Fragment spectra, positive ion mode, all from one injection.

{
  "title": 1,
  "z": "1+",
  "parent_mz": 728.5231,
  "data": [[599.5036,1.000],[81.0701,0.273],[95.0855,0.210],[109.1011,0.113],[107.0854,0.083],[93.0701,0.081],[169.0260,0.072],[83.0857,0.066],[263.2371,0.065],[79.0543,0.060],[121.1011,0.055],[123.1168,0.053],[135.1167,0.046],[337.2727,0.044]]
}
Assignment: Peaks explained: 599.5036 C39H67O4+, 81.0701 C6H9+. Best ion formula, uncertain: C40H75NO8P+. Likely class: Glycerophospholipids. (p = 0.85). Retention 6.4 min.

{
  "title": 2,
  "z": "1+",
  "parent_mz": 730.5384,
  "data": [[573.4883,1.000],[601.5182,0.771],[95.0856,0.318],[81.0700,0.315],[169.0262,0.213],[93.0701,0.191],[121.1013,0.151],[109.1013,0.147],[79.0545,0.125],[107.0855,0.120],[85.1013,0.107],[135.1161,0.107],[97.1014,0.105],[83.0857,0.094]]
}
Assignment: Peaks explained: 601.5182 C39H69O4+, 573.4883 C37H65O4+, 95.0856 C7H11+. Best ion formula, uncertain: C40H77NO8P+. (p = 0.55). Retention 6.6 min.

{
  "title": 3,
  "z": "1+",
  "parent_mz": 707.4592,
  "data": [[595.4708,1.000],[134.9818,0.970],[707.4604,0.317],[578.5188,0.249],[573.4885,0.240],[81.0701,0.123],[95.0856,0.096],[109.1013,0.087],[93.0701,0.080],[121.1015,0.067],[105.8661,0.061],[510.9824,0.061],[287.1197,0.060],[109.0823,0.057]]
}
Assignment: Fragment formulas: 573.4885 C37H65O4+, 134.9818 CH5NaO4P+, 81.0701 C6H9+. Ion C38H69NaO8P+, likely [M+Na]+ of C38H69O8P; structure open. Likely class: Glycerophospholipids. (p = 0.93). Retention 6.7 min.
Chance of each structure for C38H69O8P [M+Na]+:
  CCC=CCC=CCC=CCCCCCCCC(=O)OC(COC(=O)CCCCCCCCCCCCCCC)COP(=O)(O)OC: 0.30
  CCC=CCC=CCC=CCCCCCCCC(=O)OCC(COP(=O)(O)OC)OC(=O)CCCCCCCCCCCCCCC (in silico): 0.04
  CCCCC=CCC=CCCCCCCCC(=O)OC(COC(=O)CCCCCCCC=CCCCCCCC)COP(=O)(O)OC: 0.03
  something else: 0.63

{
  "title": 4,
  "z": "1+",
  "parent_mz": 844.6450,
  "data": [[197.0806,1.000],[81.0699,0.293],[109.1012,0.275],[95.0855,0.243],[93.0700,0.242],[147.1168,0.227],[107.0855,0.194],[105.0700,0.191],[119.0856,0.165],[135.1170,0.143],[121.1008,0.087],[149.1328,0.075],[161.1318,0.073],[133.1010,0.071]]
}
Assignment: Fragments with one fitting formula: 147.1168 C11H15+, 119.0856 C9H11+, 109.1012 C8H13+, 107.0855 C8H11+, 105.0700 C8H9+, 95.0855 C7H11+, 93.0700 C7H9+, 81.0699 C6H9+. No formula scored well. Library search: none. Retention 6.7 min.

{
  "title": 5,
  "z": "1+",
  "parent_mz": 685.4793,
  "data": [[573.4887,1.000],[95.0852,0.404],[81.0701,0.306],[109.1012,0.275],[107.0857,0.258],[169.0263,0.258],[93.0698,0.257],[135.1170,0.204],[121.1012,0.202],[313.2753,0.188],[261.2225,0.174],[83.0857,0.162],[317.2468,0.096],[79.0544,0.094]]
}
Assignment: Peaks explained: 573.4887 C37H65O4+, 109.1012 C8H13+, 95.0852 C7H11+, 81.0701 C6H9+. Tentatively CCC=CCC=CCC=CCCCCCCCC(=O)OC(COC(=O)CCCCCCCCCCCCCCC)COP(=O)(O)OC or a related isomer (C38H69O8P, [M+H]+). Likely class: Glycerophospholipids. (p = 0.56). Retention 6.8 min.
Chance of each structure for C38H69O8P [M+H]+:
  CCC=CCC=CCC=CCCCCCCCC(=O)OC(COC(=O)CCCCCCCCCCCCCCC)COP(=O)(O)OC: 0.56
  CCC=CCC=CCC=CCCCCCCCC(=O)OCC(COP(=O)(O)OC)OC(=O)CCCCCCCCCCCCCCC (in silico): 0.05
  something else: 0.39

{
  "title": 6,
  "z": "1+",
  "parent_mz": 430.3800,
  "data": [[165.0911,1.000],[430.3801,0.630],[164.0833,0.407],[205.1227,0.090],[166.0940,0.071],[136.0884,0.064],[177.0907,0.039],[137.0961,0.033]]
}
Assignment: Fragments with one fitting formula: 165.0911 C10H13O2+. No formula scored well. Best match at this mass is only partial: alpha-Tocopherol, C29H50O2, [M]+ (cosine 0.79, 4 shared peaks). Retention 6.9 min.

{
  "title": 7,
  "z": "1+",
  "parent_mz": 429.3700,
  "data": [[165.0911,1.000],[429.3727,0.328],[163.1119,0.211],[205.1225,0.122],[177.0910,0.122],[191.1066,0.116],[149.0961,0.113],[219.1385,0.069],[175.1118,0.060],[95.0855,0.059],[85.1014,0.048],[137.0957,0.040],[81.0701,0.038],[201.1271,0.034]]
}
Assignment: Fragments with one fitting formula: 165.0911 C10H13O2+, 163.1119 C11H15O+, 149.0961 C10H13O+, 95.0855 C7H11+. No formula scored well. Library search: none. Retention 6.9 min.

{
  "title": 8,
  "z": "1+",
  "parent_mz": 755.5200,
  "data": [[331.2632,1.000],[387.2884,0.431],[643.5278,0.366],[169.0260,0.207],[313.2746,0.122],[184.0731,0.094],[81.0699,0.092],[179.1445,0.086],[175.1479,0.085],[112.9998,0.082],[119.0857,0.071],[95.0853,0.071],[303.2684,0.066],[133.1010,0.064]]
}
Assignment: Best ion formula, uncertain: C40H77NaO9P+. This ion alone may not settle the call. (p = 0.50). Retention 7.0 min.

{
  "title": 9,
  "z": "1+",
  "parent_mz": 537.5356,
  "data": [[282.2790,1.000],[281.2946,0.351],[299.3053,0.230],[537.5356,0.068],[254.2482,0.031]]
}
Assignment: [M+H]+ of C34H68N2O2; probably N-[2-(hexadecanoylamino)ethyl]hexadecanamide, CCCCCCCCCCCCCCCC(=O)NCCNC(=O)CCCCCCCCCCCCCCC or a near isomer. (p = 0.73). Retention 7.1 min.
Chance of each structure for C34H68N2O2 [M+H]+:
  N-[2-(hexadecanoylamino)ethyl]hexadecanamide, CCCCCCCCCCCCCCCC(=O)NCCNC(=O)CCCCCCCCCCCCCCC: 0.73
  2-hexyl-N-[2-(2-hexyldecanoylamino)ethyl]decanamide, CCCCCCCCC(CCCCCC)C(=O)NCCNC(=O)C(CCCCCC)CCCCCCCC: 0.04
  something else: 0.23

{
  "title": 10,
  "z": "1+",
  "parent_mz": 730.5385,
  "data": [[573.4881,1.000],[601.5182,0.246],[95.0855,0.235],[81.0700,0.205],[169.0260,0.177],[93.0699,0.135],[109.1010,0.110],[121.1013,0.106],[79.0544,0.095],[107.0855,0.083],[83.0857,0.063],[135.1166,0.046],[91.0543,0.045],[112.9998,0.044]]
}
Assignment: Peaks explained: 601.5182 C39H69O4+, 573.4881 C37H65O4+. Ion C40H77NO8P+, likely [M+NH4]+ of C40H73O8P; structure open. Likely class: Glycerophospholipids. (p = 0.95). Retention 7.3 min.
Chance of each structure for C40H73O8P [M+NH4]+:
  CCC=CCC=CCC=CCCCCCCCCCC(=O)OC(COC(=O)CCCCCCCCCCCCCCC)COP(=O)(O)OC: 0.10
  CCC=CCC=CCC=CCCCCCCCC(=O)OC(COC(=O)CCCCCCCCCCCCCCC)COP(=O)(O)OCCC (in silico): 0.05
  CCC=CCC=CCC=CCCCCCCCC(=O)OC(COC(=O)CCCCCCCCCCCCCCCCC)COP(=O)(O)OC: 0.04
  something else: 0.81

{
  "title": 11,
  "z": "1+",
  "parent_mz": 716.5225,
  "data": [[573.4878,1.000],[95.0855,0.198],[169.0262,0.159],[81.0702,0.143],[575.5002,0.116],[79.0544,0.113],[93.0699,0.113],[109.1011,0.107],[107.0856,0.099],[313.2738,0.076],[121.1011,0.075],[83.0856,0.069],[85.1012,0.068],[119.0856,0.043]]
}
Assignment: Assigned ions: 573.4878 C37H65O4+, 169.0262 C4H10O5P+, 95.0855 C7H11+, 81.0702 C6H9+. Ion C39H75NO8P+, likely [M+NH4]+ of C39H71O8P; structure open. Likely class: Glycerophospholipids. (p = 0.98). Retention 7.4 min.
Chance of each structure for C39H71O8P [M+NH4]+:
  CCC=CCC=CCC=CCCCCCCCC(=O)OC(COC(=O)CCCCCCCCCCCCCCC)COP(=O)(O)OCC: 0.30
  CCC=CCC=CCC=CCCCCCCCCCC(=O)OC(COC(=O)CCCCCCCCCCCCC)COP(=O)(O)OCC: 0.05
  CCC=CCC=CCC=CCCCCCCCC(=O)OCC(COP(=O)(O)OCC)OC(=O)CCCCCCCCCCCCCCC (in silico): 0.04
  something else: 0.61

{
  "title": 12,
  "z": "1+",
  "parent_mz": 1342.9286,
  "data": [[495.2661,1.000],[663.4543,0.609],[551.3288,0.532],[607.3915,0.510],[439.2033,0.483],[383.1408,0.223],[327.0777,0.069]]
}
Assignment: [2M+NH4]+ of C42H63O4P; best candidate, uncertain: Tris(2,4-di-tert-butylphenyl)phosphate, CC(C)(C)c1ccc(OP(=O)(Oc2ccc(C(C)(C)C)cc2C(C)(C)C)Oc2ccc(C(C)(C)C)cc2C(C)(C)C)c(C(C)(C)C)c1. This ion alone may not settle the call. (p = 0.63). Retention 7.5 min.

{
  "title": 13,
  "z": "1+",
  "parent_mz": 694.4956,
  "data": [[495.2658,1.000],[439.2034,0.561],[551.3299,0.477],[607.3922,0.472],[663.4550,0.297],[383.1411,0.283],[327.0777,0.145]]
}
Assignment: Candidate ion formulas, none certain: C43H69NO4P+, score 0.09. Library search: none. Retention 7.5 min.

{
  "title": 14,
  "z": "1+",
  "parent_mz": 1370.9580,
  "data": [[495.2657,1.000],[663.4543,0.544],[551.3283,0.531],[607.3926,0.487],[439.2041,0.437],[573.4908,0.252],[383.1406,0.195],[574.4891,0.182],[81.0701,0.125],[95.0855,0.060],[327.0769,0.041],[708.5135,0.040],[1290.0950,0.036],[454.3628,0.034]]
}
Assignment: Fragments with one fitting formula: 95.0855 C7H11+, 81.0701 C6H9+. No formula scored well. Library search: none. Retention 7.5 min.

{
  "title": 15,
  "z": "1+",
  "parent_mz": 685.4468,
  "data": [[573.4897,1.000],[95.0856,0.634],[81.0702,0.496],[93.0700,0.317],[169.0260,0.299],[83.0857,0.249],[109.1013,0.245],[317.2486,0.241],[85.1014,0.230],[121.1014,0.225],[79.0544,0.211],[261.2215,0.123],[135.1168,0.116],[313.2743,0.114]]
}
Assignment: Fragments with one fitting formula: 121.1014 C9H13+, 109.1013 C8H13+, 95.0856 C7H11+, 93.0700 C7H9+, 85.1014 C6H13+, 83.0857 C6H11+, 81.0702 C6H9+, 79.0544 C6H7+. No formula scored well. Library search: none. Retention 7.6 min.

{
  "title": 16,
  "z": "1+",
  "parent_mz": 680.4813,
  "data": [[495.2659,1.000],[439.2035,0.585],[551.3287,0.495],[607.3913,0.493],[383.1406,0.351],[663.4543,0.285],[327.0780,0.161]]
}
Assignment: Losses from the precursor: NH3 to 663.4543. Main product ions: 663.4543 C42H64O4P+, 607.3913 C38H56O4P+, 551.3287 C34H48O4P+, 495.2659 C30H40O4P+, 439.2035 C26H32O4P+, 383.1406 C22H24O4P+. Likely Tris(2,4-di-tert-butylphenyl)phosphate, CC(C)(C)c1ccc(OP(=O)(Oc2ccc(C(C)(C)C)cc2C(C)(C)C)Oc2ccc(C(C)(C)C)cc2C(C)(C)C)c(C(C)(C)C)c1 (C42H63O4P, [M+NH4]+). Likely class: Organic phosphoric acids and derivatives. (p = 0.84). Retention 7.6 min.
Chance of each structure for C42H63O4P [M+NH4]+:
  Tris(2,4-di-tert-butylphenyl)phosphate, CC(C)(C)c1ccc(OP(=O)(Oc2ccc(C(C)(C)C)cc2C(C)(C)C)Oc2ccc(C(C)(C)C)cc2C(C)(C)C)c(C(C)(C)C)c1: 0.84
  something else: 0.16

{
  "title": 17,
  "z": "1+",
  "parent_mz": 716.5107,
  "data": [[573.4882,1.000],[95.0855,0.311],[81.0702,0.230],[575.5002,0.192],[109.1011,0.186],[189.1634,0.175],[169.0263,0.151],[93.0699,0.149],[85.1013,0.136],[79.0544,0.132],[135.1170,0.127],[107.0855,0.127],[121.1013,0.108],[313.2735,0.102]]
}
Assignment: Fragments with one fitting formula: 135.1170 C10H15+, 109.1011 C8H13+, 107.0855 C8H11+, 95.0855 C7H11+, 93.0699 C7H9+, 85.1013 C6H13+, 81.0702 C6H9+, 79.0544 C6H7+. No formula scored well. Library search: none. Retention 7.6 min.

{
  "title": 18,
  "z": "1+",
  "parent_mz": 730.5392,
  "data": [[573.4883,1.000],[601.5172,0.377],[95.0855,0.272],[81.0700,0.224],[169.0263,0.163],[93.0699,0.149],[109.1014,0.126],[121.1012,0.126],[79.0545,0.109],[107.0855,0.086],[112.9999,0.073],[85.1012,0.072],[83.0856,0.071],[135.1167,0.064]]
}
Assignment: Main product ions: 601.5172 C39H69O4+, 573.4883 C37H65O4+. Ion C40H77NO8P+, likely [M+NH4]+ of C40H73O8P; structure open. Likely class: Glycerophospholipids. (p = 0.95). Retention 7.6 min.
Chance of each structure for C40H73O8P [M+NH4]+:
  CCC=CCC=CCC=CCCCCCCCCCC(=O)OC(COC(=O)CCCCCCCCCCCCCCC)COP(=O)(O)OC: 0.10
  CCC=CCC=CCC=CCCCCCCCC(=O)OC(COC(=O)CCCCCCCCCCCCCCC)COP(=O)(O)OCCC (in silico): 0.05
  CCC=CCC=CCC=CCCCCCCCC(=O)OC(COC(=O)CCCCCCCCCCCCCCCCC)COP(=O)(O)OC: 0.04
  something else: 0.81

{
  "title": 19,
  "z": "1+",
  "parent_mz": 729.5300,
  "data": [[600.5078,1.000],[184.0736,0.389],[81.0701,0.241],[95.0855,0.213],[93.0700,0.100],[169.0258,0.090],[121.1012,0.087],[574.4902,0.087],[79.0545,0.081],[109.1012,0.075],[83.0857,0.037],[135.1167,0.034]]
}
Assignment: Fragments with one fitting formula: 121.1012 C9H13+, 109.1012 C8H13+, 95.0855 C7H11+, 93.0700 C7H9+, 81.0701 C6H9+, 79.0545 C6H7+. No formula scored well. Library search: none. Retention 7.7 min.

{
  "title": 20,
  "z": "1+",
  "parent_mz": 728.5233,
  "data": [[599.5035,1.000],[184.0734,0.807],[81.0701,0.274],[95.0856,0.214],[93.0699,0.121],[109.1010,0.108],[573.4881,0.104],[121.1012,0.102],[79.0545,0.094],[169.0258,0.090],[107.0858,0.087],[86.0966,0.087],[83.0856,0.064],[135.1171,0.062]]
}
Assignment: Fragments: 599.5035 C39H67O4+, 184.0734 C5H15NO4P+, 95.0856 C7H11+, 81.0701 C6H9+. Best ion formula, uncertain: C40H75NO8P+. (p = 0.58). Retention 7.7 min.

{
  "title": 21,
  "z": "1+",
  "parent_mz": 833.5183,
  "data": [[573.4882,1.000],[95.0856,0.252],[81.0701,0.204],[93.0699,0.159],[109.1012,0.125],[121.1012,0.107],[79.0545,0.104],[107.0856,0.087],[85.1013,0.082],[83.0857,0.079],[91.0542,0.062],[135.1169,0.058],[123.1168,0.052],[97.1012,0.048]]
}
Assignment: Fragment formulas: 573.4882 C37H65O4+, 95.0856 C7H11+, 81.0701 C6H9+. Tentatively the lipid PI 34:3 (C43H77O13P, [M+H]+). (p = 0.53). Retention 7.7 min.

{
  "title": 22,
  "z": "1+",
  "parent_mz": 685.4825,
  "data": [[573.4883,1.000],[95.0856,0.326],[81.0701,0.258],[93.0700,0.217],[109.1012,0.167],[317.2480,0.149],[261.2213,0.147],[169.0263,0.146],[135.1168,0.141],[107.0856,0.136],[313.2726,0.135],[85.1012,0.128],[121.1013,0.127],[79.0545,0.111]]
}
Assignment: Assigned ions: 573.4883 C37H65O4+, 317.2480 C21H33O2+, 109.1012 C8H13+, 95.0856 C7H11+, 93.0700 C7H9+, 81.0701 C6H9+. Tentatively CCC=CCC=CCC=CCCCCCCCC(=O)OC(COC(=O)CCCCCCCCCCCCCCC)COP(=O)(O)OC or a related isomer (C38H69O8P, [M+H]+). Likely class: Glycerophospholipids. (p = 0.56). Retention 7.7 min.
Chance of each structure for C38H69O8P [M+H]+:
  CCC=CCC=CCC=CCCCCCCCC(=O)OC(COC(=O)CCCCCCCCCCCCCCC)COP(=O)(O)OC: 0.56
  CCC=CCC=CCC=CCCCCCCCC(=O)OCC(COP(=O)(O)OC)OC(=O)CCCCCCCCCCCCCCC (in silico): 0.05
  something else: 0.39

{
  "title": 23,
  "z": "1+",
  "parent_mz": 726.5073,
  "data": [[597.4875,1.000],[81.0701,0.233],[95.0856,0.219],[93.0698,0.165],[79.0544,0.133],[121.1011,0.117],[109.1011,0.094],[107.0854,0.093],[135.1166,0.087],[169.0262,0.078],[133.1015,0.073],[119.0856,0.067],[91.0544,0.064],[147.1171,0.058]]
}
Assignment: Fragment formulas: 597.4875 C39H65O4+, 121.1011 C9H13+, 95.0856 C7H11+, 93.0698 C7H9+, 81.0701 C6H9+, 79.0544 C6H7+. Tentatively CCC=CCC=CCC=CCCCCCCCC(=O)OC(COC(=O)CCCCCCCC=CCC=CCCCCC)COP(=O)(O)OC or a related isomer (C40H69O8P, [M+NH4]+). Likely class: Glycerophospholipids. (p = 0.66). Retention 7.7 min.
Chance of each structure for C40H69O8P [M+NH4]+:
  CCC=CCC=CCC=CCCCCCCCC(=O)OC(COC(=O)CCCCCCCC=CCC=CCCCCC)COP(=O)(O)OC: 0.66
  CCC=CCC=CCC=CCCCCCCCCCC(=O)OC(COC(=O)CCCCCCCC=CCC=CCCC)COP(=O)(O)OC: 0.04
  something else: 0.30

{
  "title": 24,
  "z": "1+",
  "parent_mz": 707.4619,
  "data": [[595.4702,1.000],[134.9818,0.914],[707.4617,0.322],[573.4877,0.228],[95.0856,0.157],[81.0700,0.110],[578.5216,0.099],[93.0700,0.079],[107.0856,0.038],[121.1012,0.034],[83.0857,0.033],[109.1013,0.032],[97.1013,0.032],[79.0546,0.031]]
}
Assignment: Ion C38H69NaO8P+, likely [M+Na]+ of C38H69O8P; structure open. Likely class: Glycerophospholipids. (p = 0.94). Retention 7.7 min.
Chance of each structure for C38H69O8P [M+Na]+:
  CCC=CCC=CCC=CCCCCCCCC(=O)OC(COC(=O)CCCCCCCCCCCCCCC)COP(=O)(O)OC: 0.30
  CCC=CCC=CCC=CCCCCCCCC(=O)OCC(COP(=O)(O)OC)OC(=O)CCCCCCCCCCCCCCC (in silico): 0.04
  CCCCC=CCC=CCCCCCCCC(=O)OC(COC(=O)CCCCCCCC=CCCCCCCC)COP(=O)(O)OC: 0.03
  something else: 0.63

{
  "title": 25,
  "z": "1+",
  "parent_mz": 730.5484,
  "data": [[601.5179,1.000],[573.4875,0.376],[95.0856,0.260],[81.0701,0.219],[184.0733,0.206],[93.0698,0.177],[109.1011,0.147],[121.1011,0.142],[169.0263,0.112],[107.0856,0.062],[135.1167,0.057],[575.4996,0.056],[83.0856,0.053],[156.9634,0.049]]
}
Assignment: Fragments with one fitting formula: 135.1167 C10H15+, 121.1011 C9H13+, 109.1011 C8H13+, 107.0856 C8H11+, 95.0856 C7H11+, 93.0698 C7H9+, 83.0856 C6H11+, 81.0701 C6H9+. No formula scored well. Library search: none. Retention 7.7 min.

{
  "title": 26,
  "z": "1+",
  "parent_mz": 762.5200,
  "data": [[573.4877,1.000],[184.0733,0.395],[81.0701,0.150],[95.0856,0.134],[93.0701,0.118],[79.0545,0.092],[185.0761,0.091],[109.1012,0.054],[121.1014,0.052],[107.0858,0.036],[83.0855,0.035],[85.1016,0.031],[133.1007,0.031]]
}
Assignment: Fragments with one fitting formula: 121.1014 C9H13+, 109.1012 C8H13+, 95.0856 C7H11+, 93.0701 C7H9+, 81.0701 C6H9+, 79.0545 C6H7+. No formula scored well. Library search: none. Retention 7.7 min.

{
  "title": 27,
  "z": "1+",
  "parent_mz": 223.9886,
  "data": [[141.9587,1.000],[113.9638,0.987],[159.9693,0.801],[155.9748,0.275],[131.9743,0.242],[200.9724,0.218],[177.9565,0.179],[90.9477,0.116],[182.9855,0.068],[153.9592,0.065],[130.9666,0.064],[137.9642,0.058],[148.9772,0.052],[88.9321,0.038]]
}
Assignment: Likely inorganic or metal-containing ion. (p = 0.80). Retention 7.7 min.

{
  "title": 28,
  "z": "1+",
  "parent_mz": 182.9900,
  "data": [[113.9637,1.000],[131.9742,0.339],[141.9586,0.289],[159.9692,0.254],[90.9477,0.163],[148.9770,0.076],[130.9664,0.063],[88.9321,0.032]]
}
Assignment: Likely inorganic or metal-containing ion. (p = 0.80). Retention 7.7 min.

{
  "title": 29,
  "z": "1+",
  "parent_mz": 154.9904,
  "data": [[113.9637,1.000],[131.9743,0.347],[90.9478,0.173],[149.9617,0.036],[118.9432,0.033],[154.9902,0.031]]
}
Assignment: Likely inorganic or metal-containing ion. (p = 0.80). Retention 7.8 min.

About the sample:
Species: Cucumis melo
Acquired on: Q Exactive
Sample metadata: material: root, end section; time: 5 days; treatment: Pseudomonas 1606 plus Bacillus FZB42
Data set: bacterized roots
Tags: Bacterized melon roots
